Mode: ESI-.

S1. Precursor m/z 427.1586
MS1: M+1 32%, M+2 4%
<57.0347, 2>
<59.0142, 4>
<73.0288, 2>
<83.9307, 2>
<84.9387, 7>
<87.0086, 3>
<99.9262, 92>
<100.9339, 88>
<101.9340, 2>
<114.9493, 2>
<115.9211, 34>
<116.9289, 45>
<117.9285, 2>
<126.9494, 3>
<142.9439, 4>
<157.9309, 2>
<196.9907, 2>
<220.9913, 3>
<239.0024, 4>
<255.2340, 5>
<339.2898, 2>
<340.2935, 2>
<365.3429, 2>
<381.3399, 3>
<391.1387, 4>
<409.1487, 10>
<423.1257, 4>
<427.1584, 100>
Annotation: Likely iron adduct ion: FeC15H35N2O6S-. (p = 0.59). Retention time: 6.1 min. Collision energy 28.

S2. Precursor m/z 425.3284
<57.0349, 3>
<59.0142, 10> [C2H3O2-]
<61.9881, 1>
<73.0289, 4> [C3H5O2-]
<83.0502, 2>
<85.0295, 14> [C4H5O2-]
<85.0661, 1>
<87.0090, 4> [C3H3O3-]
<97.9316, 6>
<98.9395, 6>
<99.9265, 2>
<111.0453, 2>
<113.9271, 3>
<114.9346, 3>
<129.0563, 3>
<241.2180, 6> [C15H29O2-]
<281.2489, 2>
<313.2771, 2>
<339.2912, 100> [C21H39O3- (loss of C4H6O2)]
<340.2944, 7>
<351.2896, 3>
<363.3268, 11> [C24H43O2- (loss of CH2O3)]
<365.3075, 2>
<367.3236, 2>
<379.3612, 18>
<381.3394, 12> [C24H45O3- (loss of CO2)]
<389.3064, 2>
<407.3181, 4>
Annotation: Tentative composition C25H45O5-. Another ion of the same compound would help confirm this. (p = 0.60) The spectrum may be mixed. Retention time: 6.1 min. Collision energy 28.

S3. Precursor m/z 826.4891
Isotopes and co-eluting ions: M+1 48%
<59.0141, 6> [C2H3O2-]
<69.0336, 5>
<78.9586, 13> [O3P-]
<83.0500, 4> [C5H7O-]
<85.0293, 4> [C4H5O2-]
<95.0503, 6> [C6H7O-]
<107.0505, 4> [C7H7O-]
<109.0661, 5> [C7H9O-]
<135.0816, 5> [C9H11O-]
<140.0120, 10> [C2H7NO4P-]
<149.0968, 4> [C10H13O-]
<152.9955, 6> [C3H6O5P-]
<163.0765, 4> [C10H11O2-]
<175.1134, 7> [C12H15O-]
<196.0375, 10> [C5H11NO5P-]
<241.0121, 4> [C6H10O8P-]
<255.2033, 4>
<255.2334, 85> [C16H31O2-]
<256.2362, 6>
<267.1962, 7> [C16H27O3-]
<281.2481, 8> [C18H33O2-]
<283.2662, 11>
<300.9499, 4>
<327.2335, 6> [C22H31O2-]
<391.2133, 12> [C22H31O6-]
<452.2790, 7> [C21H43NO7P-]
<808.4659, 4>
<826.4850, 100> [C43H73NO12P- (precursor)]
Annotation: Tentatively the lipid PE 38:6;O4 (C43H74NO12P, [M-H]-). (p = 0.52). Retention time: 6.1 min. Collision energy 28.

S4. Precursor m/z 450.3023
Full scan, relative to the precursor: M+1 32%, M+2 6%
<50.0339, 2>
<58.0301, 9> [C2H4NO-]
<61.9882, 4>
<70.0291, 1>
<72.0084, 2>
<91.0556, 9> [C7H7-]
<147.0455, 21> [C9H7O2-]
<164.0719, 83> [C9H10NO2-]
<165.0750, 2>
<174.0929, 2>
<214.0342, 3>
<226.9975, 1>
<296.7474, 1>
<300.9512, 1>
<300.9843, 1>
<406.3815, 1>
<450.3022, 100> [C29H40NO3- (precursor)]
Annotation: Tentatively the lipid FA 20:4 amide of phenylalanine (C29H41NO3, [M-H]-). (p = 0.60). Retention time: 6.1 min. Collision energy 28.

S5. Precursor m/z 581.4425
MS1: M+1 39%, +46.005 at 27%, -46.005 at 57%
<57.0348, 8> [C3H5O-]
<59.0141, 21> [C2H3O2-]
<61.9879, 3>
<71.0128, 2>
<73.0285, 4>
<87.0089, 9> [C3H3O3-]
<97.0656, 3> [C6H9O-]
<101.0242, 3> [C4H5O3-]
<111.0448, 2> [C6H7O2-]
<113.0608, 3> [C6H9O2-]
<127.0760, 4> [C7H11O2-]
<143.0705, 3>
<155.1079, 2> [C9H15O2-]
<199.0963, 2>
<255.2326, 3> [C16H31O2-]
<283.2638, 2> [C18H35O2-]
<300.9539, 3>
<353.3033, 3>
<369.3004, 3> [C22H41O4-]
<381.3379, 14> [C24H45O3-]
<411.3494, 12> [C25H47O4-]
<477.4229, 2>
<495.4016, 2>
<521.4316, 2>
<523.4287, 2>
<537.4509, 4>
<563.4333, 3> [C34H59O6- (loss of H2O)]
<581.4402, 100> [C34H61O7- (precursor)]
Annotation: Tentative composition C34H61O7-. A better scan would help confirm this. (p = 0.77). Retention time: 6.2 min. Collision energy 28.

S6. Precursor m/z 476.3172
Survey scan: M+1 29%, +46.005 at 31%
<52.9247, 2>
<52.9279, 2>
<57.0347, 3>
<58.0301, 5> [C2H4NO-]
<59.0141, 2>
<71.0129, 1>
<72.0083, 2>
<87.0088, 1>
<91.0556, 12> [C7H7-]
<97.0659, 1>
<99.0453, 1>
<113.0609, 1>
<119.0783, 1>
<147.0454, 22> [C9H7O2-]
<164.0718, 90> [C9H10NO2-]
<165.0751, 3>
<213.1686, 4>
<279.2333, 1>
<283.2637, 1>
<300.9645, 2>
<476.3180, 100> [C31H42NO3- (precursor)]
Annotation: C31H42NO3-; most likely C31H43NO3 as [M-H]-. No structure assigned. (p = 0.89). Retention time: 6.1 min. Collision energy 28.

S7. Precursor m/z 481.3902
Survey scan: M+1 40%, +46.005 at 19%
<57.0348, 4> [C3H5O-]
<59.0141, 6> [C2H3O2-]
<73.0288, 1> [C3H5O2-]
<78.9587, 1>
<87.0089, 11> [C3H3O3-]
<96.9603, 5>
<113.0610, 1> [C6H9O2-]
<196.0371, 1>
<255.2329, 5> [C16H31O2-]
<256.2361, 1>
<283.2652, 6> [C18H35O2-]
<284.2684, 10>
<285.2683, 1>
<300.9689, 2>
<393.3716, 1>
<395.3547, 6> [C25H47O3- (loss of C4H6O2)]
<407.3542, 1> [C26H47O3- (loss of C3H6O2)]
<419.3920, 7>
<421.3667, 1>
<423.3492, 9> [C26H47O4- (loss of C3H6O)]
<424.3488, 1>
<435.3847, 6> [C28H51O3- (loss of CH2O2)]
<437.4046, 3>
<439.3799, 1> [C27H51O4- (loss of C2H2O)]
<445.3706, 5> [C29H49O3- (loss of 2 H2O)]
<463.3810, 11> [C29H51O4- (loss of H2O)]
<464.3833, 1>
<481.3921, 100> [C29H53O5- (precursor)]
Annotation: Tentative composition C29H53O5-. (p = 0.79). Retention time: 6.1 min. Collision energy 28.

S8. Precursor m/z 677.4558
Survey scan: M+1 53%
<57.0346, 6> [C3H5O-]
<59.0141, 10> [C2H3O2-]
<71.0132, 2> [C3H3O2-]
<73.0289, 3> [C3H5O2-]
<78.9585, 3>
<83.0501, 2> [C5H7O-]
<87.0087, 4> [C3H3O3-]
<95.0502, 2> [C6H7O-]
<97.0659, 3> [C6H9O-]
<99.0453, 3> [C5H7O2-]
<101.0244, 2> [C4H5O3-]
<135.0819, 2> [C9H11O-]
<140.0112, 2>
<152.9960, 6>
<215.1286, 4> [C11H19O4-]
<216.1328, 2>
<229.1958, 4> [C17H25-]
<255.2337, 3> [C16H31O2-]
<269.2475, 3>
<281.2499, 2> [C18H33O2-]
<282.2510, 2>
<283.2385, 14>
<284.2693, 3>
<300.9531, 2>
<327.2335, 31> [C22H31O2-]
<328.2362, 3>
<633.5197, 2>
<677.4552, 100> [C44H62NaO4- (precursor)]
Annotation: Tentative composition C44H62NaO4-. Another ion of the same compound would help confirm this. (p = 0.71). Retention time: 6.1 min. Collision energy 28.

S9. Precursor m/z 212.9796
<57.0349, 2>
<59.0141, 2>
<73.0292, 1>
<83.0502, 1>
<85.0296, 1>
<87.0090, 5>
<97.0662, 2>
<109.0662, 2>
<118.9243, 2>
<123.0814, 2>
<125.0610, 5>
<125.0971, 5>
<129.0197, 2>
<139.1132, 2>
<151.0767, 3>
<151.1134, 2>
<167.0711, 1>
<168.9898, 100> [C3F7- (loss of CO2)]
<169.0255, 1>
<169.0517, 1>
<169.0874, 9>
<169.1236, 6>
<180.8593, 5>
<195.1030, 2>
Annotation: [M-H]- of C4HF7O2; probably PFBA, O=C(O)C(F)(F)C(F)(F)C(F)(F)F or a near isomer. (p = 0.84) The spectrum may be mixed. Retention time: 6.1 min. Collision energy 28.
Possible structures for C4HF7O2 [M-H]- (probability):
- PFBA, O=C(O)C(F)(F)C(F)(F)C(F)(F)F 48%
- something else 52%

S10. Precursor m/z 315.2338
<57.0347, 6> [C3H5O-]
<59.0141, 32> [C2H3O2-]
<71.0132, 4> [C3H3O2-]
<72.9926, 2>
<73.0287, 8> [C3H5O2-]
<75.0082, 3>
<83.0501, 4> [C5H7O-]
<85.0293, 3> [C4H5O2-]
<87.0090, 16>
<87.0447, 3> [C4H7O2-]
<95.0500, 2> [C6H7O-]
<97.0659, 5> [C6H9O-]
<99.0456, 4> [C5H7O2-]
<111.0455, 4> [C6H7O2-]
<125.0610, 2> [C7H9O2-]
<127.0399, 4>
<143.0714, 3>
<159.0655, 2>
<167.0715, 2>
<196.0926, 2>
<213.7723, 9>
<255.1245, 2>
<255.1964, 7>
<271.2427, 14> [C20H31- (loss of CO2)]
<297.1719, 3>
<300.9633, 6>
<315.2328, 100> [C21H31O2- (precursor)]
Annotation: Tentative composition C21H31O2-. (p = 0.67) The spectrum may be mixed. Retention time: 6.1 min. Collision energy 28.

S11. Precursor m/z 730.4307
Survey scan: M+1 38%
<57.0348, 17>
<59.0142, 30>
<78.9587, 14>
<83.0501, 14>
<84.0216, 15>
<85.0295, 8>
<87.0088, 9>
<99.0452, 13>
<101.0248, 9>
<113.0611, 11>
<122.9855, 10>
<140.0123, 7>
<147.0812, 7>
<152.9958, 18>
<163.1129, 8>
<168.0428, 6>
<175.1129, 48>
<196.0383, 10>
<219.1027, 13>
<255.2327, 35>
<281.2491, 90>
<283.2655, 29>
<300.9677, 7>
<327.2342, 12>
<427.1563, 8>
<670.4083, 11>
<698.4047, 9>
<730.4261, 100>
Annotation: Losses from the precursor: C2H4O2 to 670.4083. Tentative formulas, best first: C37H65NO11P- 0.90. Top candidate: [M-H]- of C37H66NO11P. Under C37H65NO11P-: fragments: 698.4047 C36H61NO10P-, 670.4083 C35H61NO9P-, 327.2342 C22H31O2-, 283.2655 C18H35O2-, 281.2491 C18H33O2-, 255.2327 C16H31O2-, 219.1027 C13H15O3-, 196.0383 C5H11NO5P-, 175.1129 C12H15O-, 168.0428 C4H11NO4P-, 163.1129 C11H15O-, 152.9958 C3H6O5P-, 147.0812 C10H11O-, 140.0123 C2H7NO4P-, 122.9855 C2H4O4P-, 113.0611 C6H9O2-, 101.0248 C4H5O3-, 99.0452 C5H7O2-, 87.0088 C3H3O3-, 85.0295 C4H5O2-, 83.0501 C5H7O-, 78.9587 O3P-, 59.0142 C2H3O2-, 57.0348 C3H5O-. Retention time: 6.2 min. Collision energy 28.

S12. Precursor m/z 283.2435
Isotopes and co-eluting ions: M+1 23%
<57.0347, 1>
<65.0392, 1> [C5H5-]
<107.0868, 1> [C8H11-]
<115.0554, 1> [C9H7-]
<117.0711, 1> [C9H9-]
<119.0863, 1> [C9H11-]
<133.1027, 1> [C10H13-]
<177.1659, 1> [C13H21-]
<191.1812, 1> [C14H23- (loss of C7H8)]
<229.1962, 2> [C17H25- (loss of C4H6)]
<239.1280, 1>
<239.2016, 4>
<265.1812, 1>
<283.2432, 100> [C21H31- (precursor)]
Annotation: Tentative composition C21H31-. (p = 0.51). Retention time: 6.1 min. Collision energy 28.
Possible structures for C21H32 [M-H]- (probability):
- henicosa-3,6,9,12,15,18-hexaene, CCC=CCC=CCC=CCC=CCC=CCC=CCC 44%
- something else 56%

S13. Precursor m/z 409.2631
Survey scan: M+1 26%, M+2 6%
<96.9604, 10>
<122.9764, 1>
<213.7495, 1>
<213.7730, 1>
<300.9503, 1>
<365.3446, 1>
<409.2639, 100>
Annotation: Tentative formulas, best first: C20H41O6S- 0.72. Top candidate: [M-H]- of C20H42O6S. Under C20H41O6S-: assigned ions: 122.9764 C2H3O4S-, 96.9604 HO4S-. Retention time: 6.1 min. Collision energy 28.

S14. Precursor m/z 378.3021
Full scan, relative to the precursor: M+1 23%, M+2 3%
<61.9881, 3>
<83.9701, 1>
<99.9262, 1>
<108.9005, 1>
<114.0931, 2>
<116.0721, 97> [C5H10NO2-]
<117.0756, 1>
<202.0209, 1>
<300.9769, 1>
<334.3122, 4>
<378.3022, 100> [C23H40NO3- (precursor)]
Annotation: Tentatively the lipid FA 18:2 amide of valine (C23H41NO3, [M-H]-). (p = 0.60). Retention time: 6.1 min. Collision energy 28.

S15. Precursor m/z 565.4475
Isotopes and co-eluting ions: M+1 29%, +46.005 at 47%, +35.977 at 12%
<57.0348, 7> [C3H5O-]
<59.0140, 5> [C2H3O2-]
<61.9881, 5>
<73.0288, 4> [C3H5O2-]
<87.0087, 4> [C3H3O3-]
<97.0663, 2> [C6H9O-]
<99.0457, 3> [C5H7O2-]
<101.0246, 3> [C4H5O3-]
<112.9861, 1>
<113.0253, 1> [C5H5O3-]
<113.0608, 2> [C6H9O2-]
<223.8628, 1>
<255.1154, 1>
<281.2501, 2> [C18H33O2-]
<283.2626, 2>
<297.2400, 2>
<393.3744, 1> [C26H49O2-]
<461.3952, 3>
<479.4144, 2>
<503.4500, 6>
<519.4464, 2>
<521.4594, 5> [C33H61O4- (loss of CO2)]
<547.4383, 9> [C34H59O5- (loss of H2O)]
<565.4491, 100> [C34H61O6- (precursor)]
Annotation: Tentative composition C34H61O6-. (p = 0.81). Retention time: 6.2 min. Collision energy 28.

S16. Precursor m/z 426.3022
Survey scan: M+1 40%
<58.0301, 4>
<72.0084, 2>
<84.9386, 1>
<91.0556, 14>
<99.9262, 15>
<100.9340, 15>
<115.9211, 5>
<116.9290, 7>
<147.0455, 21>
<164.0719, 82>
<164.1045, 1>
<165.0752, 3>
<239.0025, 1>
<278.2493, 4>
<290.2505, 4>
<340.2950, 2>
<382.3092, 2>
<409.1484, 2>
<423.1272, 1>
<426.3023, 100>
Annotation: Tentative formulas, best first: C27H40NO3- 0.82. Top candidate: [M-H]- of C27H41NO3. Under C27H40NO3-: fragment formulas: 290.2505 C19H32NO-, 278.2493 C18H32NO-, 164.0719 C9H10NO2-, 147.0455 C9H7O2-, 91.0556 C7H7-, 58.0301 C2H4NO-. Retention time: 6.1 min. Collision energy 28.

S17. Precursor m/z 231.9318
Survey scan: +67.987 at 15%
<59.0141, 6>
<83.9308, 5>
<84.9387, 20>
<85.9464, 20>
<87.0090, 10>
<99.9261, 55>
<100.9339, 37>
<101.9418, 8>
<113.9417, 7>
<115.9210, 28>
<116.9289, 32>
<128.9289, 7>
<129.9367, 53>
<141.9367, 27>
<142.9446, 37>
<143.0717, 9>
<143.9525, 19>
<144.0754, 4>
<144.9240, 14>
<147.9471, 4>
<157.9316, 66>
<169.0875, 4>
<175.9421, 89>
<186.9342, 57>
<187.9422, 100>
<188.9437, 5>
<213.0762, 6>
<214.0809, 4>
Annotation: Reads as inorganic or metal-containing ion. (p = 0.80). Retention time: 6.1 min. Collision energy 28.

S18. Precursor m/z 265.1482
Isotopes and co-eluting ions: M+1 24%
<96.9604, 26> [HO4S-]
<112.9861, 1>
<207.0877, 1>
<221.1187, 1>
<265.1481, 100> [C12H25O4S- (precursor)]
Annotation: C12H25O4S-; most likely C12H26O4S as [M-H]-. No structure assigned. Class: Organic sulfuric acids and derivatives. (p = 0.85). Retention time: 6.1 min. Collision energy 28.
Possible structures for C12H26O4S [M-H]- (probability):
- Dodecyl sulfate, CCCCCCCCCCCCOS(=O)(=O)O 30%
- dodecan-5-yl hydrogen sulfate, CCCCCCCC(CCCC)OS(=O)(=O)O 4%
- 2-butyloctyl hydrogen sulfate, CCCCCCC(CCCC)COS(=O)(=O)O 3%
- dodecan-4-yl hydrogen sulfate, CCCCCCCCC(CCC)OS(=O)(=O)O 3%
- something else 60%

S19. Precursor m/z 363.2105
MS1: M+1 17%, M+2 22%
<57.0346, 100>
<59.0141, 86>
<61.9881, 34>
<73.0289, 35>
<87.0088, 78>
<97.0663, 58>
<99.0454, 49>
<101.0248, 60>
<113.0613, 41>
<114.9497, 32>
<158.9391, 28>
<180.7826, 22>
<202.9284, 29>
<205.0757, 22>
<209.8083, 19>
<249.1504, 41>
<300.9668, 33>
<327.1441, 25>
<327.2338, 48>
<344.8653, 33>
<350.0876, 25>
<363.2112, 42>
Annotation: Ion formula C22H32ClO2-; adduct and structure open. Another ion of the same compound would help confirm this. Retention time: 6.1 min. Collision energy 28.

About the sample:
Source: Mus musculus
MS platform: Thermo Q Exactive HF hybrid Orbitrap
Medium: standard chow diet
Material: liver
Data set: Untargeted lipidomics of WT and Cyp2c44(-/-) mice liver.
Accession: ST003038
